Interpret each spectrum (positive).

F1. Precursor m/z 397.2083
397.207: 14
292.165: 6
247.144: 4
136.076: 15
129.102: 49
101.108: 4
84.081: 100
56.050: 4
[M+H]+ of C18H28N4O6; probably Lys-Tyr-Ser, NCCCCC(N)C(=O)NC(Cc1ccc(O)cc1)C(=O)NC(CO)C(=O)O or a near isomer. Likely class: Polypeptides. CE 27.5.
Structure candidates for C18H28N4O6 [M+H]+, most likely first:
  Lys-Tyr-Ser, NCCCCC(N)C(=O)NC(Cc1ccc(O)cc1)C(=O)NC(CO)C(=O)O 80%
  other 20%
Peaks:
  84.081 C5H10N+
  129.102 C6H13N2O+
  136.076 C8H10NO+
  292.165 C15H22N3O3+
  397.207 C18H29N4O6+ precursor

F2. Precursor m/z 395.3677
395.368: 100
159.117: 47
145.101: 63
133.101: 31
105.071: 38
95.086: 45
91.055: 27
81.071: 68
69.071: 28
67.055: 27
Ion C29H47+, likely [M+H-2H2O]+ of C29H50O2; structure open. Likely class: Steroids and steroid derivatives. CE 27.5.
Peaks:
  67.055 C5H7+
  69.071 C5H9+
  81.071 C6H9+
  91.055 C7H7+
  95.086 C7H11+
  105.071 C8H9+
  133.101 C10H13+
  145.101 C11H13+
  159.117 C12H15+
  395.368 C29H47+ precursor

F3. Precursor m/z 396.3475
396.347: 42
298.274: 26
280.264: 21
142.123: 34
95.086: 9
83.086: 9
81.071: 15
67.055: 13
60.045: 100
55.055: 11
Likely the lipid Cer 24:2;O2 (C24H45NO3, [M+H]+). CE 27.5.
Peaks:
  55.055 C4H7+
  60.045 C2H6NO+
  67.055 C5H7+
  81.071 C6H9+
  83.086 C6H11+
  95.086 C7H11+
  142.123 C8H16NO+
  280.264 C18H34NO+
  298.274 C18H36NO2+ (C6H10O lost)
  396.347 C24H46NO3+ precursor

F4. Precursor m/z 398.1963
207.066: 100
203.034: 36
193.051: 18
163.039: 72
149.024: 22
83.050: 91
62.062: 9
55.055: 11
Tentative composition C23H28NO5+. CE 27.5.
Peaks:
  55.055 C4H7+
  83.050 C5H7O+
  149.024 C8H5O3+
  163.039 C9H7O3+
  203.034 C11H7O4+
  207.066 C11H11O4+

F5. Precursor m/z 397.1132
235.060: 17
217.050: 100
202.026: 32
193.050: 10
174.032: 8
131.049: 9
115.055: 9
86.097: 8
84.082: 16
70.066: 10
Mass differences fit C6H10O5 to 235.060, C6H12O6 to 217.050. Low-mass fragments fit 115.055 C9H7+, 86.097 C5H12N+. No confident formula. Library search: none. CE 27.5.

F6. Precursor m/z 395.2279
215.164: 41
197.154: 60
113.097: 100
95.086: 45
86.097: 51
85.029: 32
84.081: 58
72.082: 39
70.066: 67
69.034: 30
Mass differences fit C6H12O6 to 215.164. Low-mass fragments fit 113.097 C7H13O+, 95.086 C7H11+, 86.097 C5H12N+, 85.029 C4H5O2+, 84.081 C5H10N+. Often a marker: 86.097 (leucine or isoleucine immonium), 84.081 (lysine or pipecolate immonium); isomers are possible. No confident formula. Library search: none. CE 27.5.

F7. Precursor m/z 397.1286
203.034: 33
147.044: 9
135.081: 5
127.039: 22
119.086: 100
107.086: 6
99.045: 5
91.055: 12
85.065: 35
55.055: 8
Tentative composition C22H21O7+. CE 27.5.
Peaks:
  55.055 C4H7+
  85.065 C5H9O+
  91.055 C7H7+
  99.045 C5H7O2+
  107.086 C8H11+
  119.086 C9H11+
  127.039 C6H7O3+
  135.081 C9H11O+
  147.044 C9H7O2+
  203.034 C11H7O4+

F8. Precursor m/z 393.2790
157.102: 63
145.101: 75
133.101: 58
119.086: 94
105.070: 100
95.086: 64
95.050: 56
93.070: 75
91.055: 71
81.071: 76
Ion C27H37O2+, likely [M+H]+ of C27H36O2; structure open. CE 27.5.
Structure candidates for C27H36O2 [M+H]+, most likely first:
  3-hydroxy-10'-apo-alpha-carotenal, CC(C=CC=O)=CC=CC=C(C)C=CC=C(C)C=CC1C(C)=CC(O)CC1(C)C 37%
  other 63%
Peaks:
  81.071 C6H9+
  91.055 C7H7+
  93.070 C7H9+
  95.050 C6H7O+
  95.086 C7H11+
  105.070 C8H9+
  119.086 C9H11+
  133.101 C10H13+
  145.101 C11H13+
  157.102 C12H13+

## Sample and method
Study organism: Ficus carica
Mass spectrometer: Q Exactive
Dataset: Reference metabolome of Ficus carica, several tissues, redundant spectra removed
